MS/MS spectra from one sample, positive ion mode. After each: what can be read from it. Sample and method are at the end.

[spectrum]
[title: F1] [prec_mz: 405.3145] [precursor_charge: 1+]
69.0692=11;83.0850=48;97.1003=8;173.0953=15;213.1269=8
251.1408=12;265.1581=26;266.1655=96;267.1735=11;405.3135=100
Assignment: Main product ions: 265.1581 C19H21O+, 83.0850 C6H11+. Likely formula C29H40O ([M+H]+, ion C29H41O+). Confidence 0.76. Elutes at 754 s.
Chance of each structure for C29H40O [M+H]+: CCC(C=CC(C)C1CC=C2C3=C(CCC21C)C1(C)CCC(=O)C=C1C=C3)C(C)C (in silico), p=0.14; something else, p=0.86

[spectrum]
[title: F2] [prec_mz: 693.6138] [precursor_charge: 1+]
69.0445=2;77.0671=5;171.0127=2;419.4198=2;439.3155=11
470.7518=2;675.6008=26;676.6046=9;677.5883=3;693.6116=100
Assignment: Precursor loses H2O to 675.6008. Low-mass fragments fit 69.0445 C3H5N2+. Elutes at 759 s.

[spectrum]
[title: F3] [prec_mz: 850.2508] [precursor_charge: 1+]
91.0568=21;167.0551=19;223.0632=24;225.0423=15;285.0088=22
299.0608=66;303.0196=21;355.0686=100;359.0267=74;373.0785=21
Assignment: Reads as siloxane background ion. Confidence 0.95. Elutes at 765 s.

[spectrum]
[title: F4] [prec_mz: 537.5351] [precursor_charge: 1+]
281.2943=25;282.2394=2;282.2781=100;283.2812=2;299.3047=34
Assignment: Fragment formulas: 299.3047 C18H39N2O+, 282.2781 C18H36NO+, 281.2943 C18H37N2+. Likely N-[2-(hexadecanoylamino)ethyl]hexadecanamide, CCCCCCCCCCCCCCCC(=O)NCCNC(=O)CCCCCCCCCCCCCCC or a close isomer (C34H68N2O2, [M+H]+). Likely class: Fatty Acyls. Confidence 0.73. Elutes at 771 s.
Chance of each structure for C34H68N2O2 [M+H]+: N-[2-(hexadecanoylamino)ethyl]hexadecanamide, CCCCCCCCCCCCCCCC(=O)NCCNC(=O)CCCCCCCCCCCCCCC, p=0.73; 2-hexyl-N-[2-(2-hexyldecanoylamino)ethyl]decanamide, CCCCCCCCC(CCCCCC)C(=O)NCCNC(=O)C(CCCCCC)CCCCCCCC, p=0.04; something else, p=0.23

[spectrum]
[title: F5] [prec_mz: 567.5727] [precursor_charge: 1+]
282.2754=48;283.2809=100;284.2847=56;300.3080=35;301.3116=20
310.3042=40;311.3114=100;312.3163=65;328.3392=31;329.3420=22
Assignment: The ion is C36H73N2O2+. The selected precursor is its M+2 isotope peak. Elutes at 776 s.

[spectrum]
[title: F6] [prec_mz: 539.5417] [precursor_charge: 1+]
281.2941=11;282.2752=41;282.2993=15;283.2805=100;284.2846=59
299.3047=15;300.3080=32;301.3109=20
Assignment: Best ion formula, uncertain: C34H69N2O2+. The selected precursor is its M+2 isotope peak. Elutes at 776 s.

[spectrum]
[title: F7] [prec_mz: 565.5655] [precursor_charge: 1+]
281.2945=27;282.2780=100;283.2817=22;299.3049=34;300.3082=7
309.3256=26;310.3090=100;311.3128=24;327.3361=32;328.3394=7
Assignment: Likely N-[2-(hexadecanoylamino)ethyl]octadecanamide, CCCCCCCCCCCCCCCCCC(=O)NCCNC(=O)CCCCCCCCCCCCCCC or a close isomer (C36H72N2O2, [M+H]+). Likely class: Fatty Acyls. Confidence 0.73. Elutes at 783 s.
Chance of each structure for C36H72N2O2 [M+H]+: N-[2-(hexadecanoylamino)ethyl]octadecanamide, CCCCCCCCCCCCCCCCCC(=O)NCCNC(=O)CCCCCCCCCCCCCCC, p=0.73; something else, p=0.27

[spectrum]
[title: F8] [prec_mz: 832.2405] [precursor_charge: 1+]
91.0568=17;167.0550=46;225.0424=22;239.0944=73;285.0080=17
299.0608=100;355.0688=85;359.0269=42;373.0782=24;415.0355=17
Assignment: Reads as siloxane background ion. Confidence 0.95. Elutes at 787 s.

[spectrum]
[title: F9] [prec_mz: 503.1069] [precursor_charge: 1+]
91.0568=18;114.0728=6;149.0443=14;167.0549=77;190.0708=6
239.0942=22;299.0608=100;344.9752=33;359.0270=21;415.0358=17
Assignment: Reads as siloxane background ion. Confidence 0.95. Elutes at 788 s.

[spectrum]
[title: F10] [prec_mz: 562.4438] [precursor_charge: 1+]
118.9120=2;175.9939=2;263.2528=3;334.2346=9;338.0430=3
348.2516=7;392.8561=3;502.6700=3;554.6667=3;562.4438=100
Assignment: The ion is C32H61NNaO5+. This scan alone may not settle the call. Elutes at 794 s.

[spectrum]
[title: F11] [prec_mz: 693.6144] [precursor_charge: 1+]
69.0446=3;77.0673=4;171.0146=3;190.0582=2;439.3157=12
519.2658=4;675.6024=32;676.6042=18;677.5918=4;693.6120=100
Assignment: Precursor loses H2O to 675.6024. Low-mass fragments fit 69.0446 C3H5N2+. Elutes at 805 s.

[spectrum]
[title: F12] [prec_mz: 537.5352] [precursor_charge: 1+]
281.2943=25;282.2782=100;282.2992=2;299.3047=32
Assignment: Fragment formulas: 299.3047 C18H39N2O+, 282.2782 C18H36NO+, 281.2943 C18H37N2+. Likely N-[2-(hexadecanoylamino)ethyl]hexadecanamide, CCCCCCCCCCCCCCCC(=O)NCCNC(=O)CCCCCCCCCCCCCCC or a close isomer (C34H68N2O2, [M+H]+). Likely class: Fatty Acyls. Confidence 0.73. Elutes at 808 s.
Chance of each structure for C34H68N2O2 [M+H]+: N-[2-(hexadecanoylamino)ethyl]hexadecanamide, CCCCCCCCCCCCCCCC(=O)NCCNC(=O)CCCCCCCCCCCCCCC, p=0.73; 2-hexyl-N-[2-(2-hexyldecanoylamino)ethyl]decanamide, CCCCCCCCC(CCCCCC)C(=O)NCCNC(=O)C(CCCCCC)CCCCCCCC, p=0.04; something else, p=0.23

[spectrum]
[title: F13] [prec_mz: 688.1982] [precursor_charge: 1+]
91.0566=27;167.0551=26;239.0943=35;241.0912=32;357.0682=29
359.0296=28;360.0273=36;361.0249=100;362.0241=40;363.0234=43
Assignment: Unknown. Elutes at 814 s.

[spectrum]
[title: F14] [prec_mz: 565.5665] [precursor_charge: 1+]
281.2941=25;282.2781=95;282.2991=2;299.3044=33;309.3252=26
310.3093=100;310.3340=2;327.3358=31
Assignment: Fragment formulas: 310.3093 C20H40NO+, 299.3044 C18H39N2O+, 282.2781 C18H36NO+. Likely N-[2-(hexadecanoylamino)ethyl]octadecanamide, CCCCCCCCCCCCCCCCCC(=O)NCCNC(=O)CCCCCCCCCCCCCCC or a close isomer (C36H72N2O2, [M+H]+). Likely class: Fatty Acyls. Confidence 0.73. Elutes at 816 s.
Chance of each structure for C36H72N2O2 [M+H]+: N-[2-(hexadecanoylamino)ethyl]octadecanamide, CCCCCCCCCCCCCCCCCC(=O)NCCNC(=O)CCCCCCCCCCCCCCC, p=0.73; something else, p=0.27

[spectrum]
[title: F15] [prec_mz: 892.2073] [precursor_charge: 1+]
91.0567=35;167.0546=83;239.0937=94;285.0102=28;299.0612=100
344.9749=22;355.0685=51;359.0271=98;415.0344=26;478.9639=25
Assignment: Reads as siloxane background ion. Confidence 0.95. Elutes at 827 s.

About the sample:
Source given for the study: environmental samples
Instrument: LTQ Orbitrap Elite
Study design: Marine dissolved organic matter was collected from a pier over a diel cycle in 2022 and profiled by non-targeted LC-MS/MS in positive mode.
Extract: PPL solid-phase extraction
Setting: coastal pier, diel sampling
Method: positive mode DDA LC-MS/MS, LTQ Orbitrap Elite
Material: seawater dissolved organic matter
Data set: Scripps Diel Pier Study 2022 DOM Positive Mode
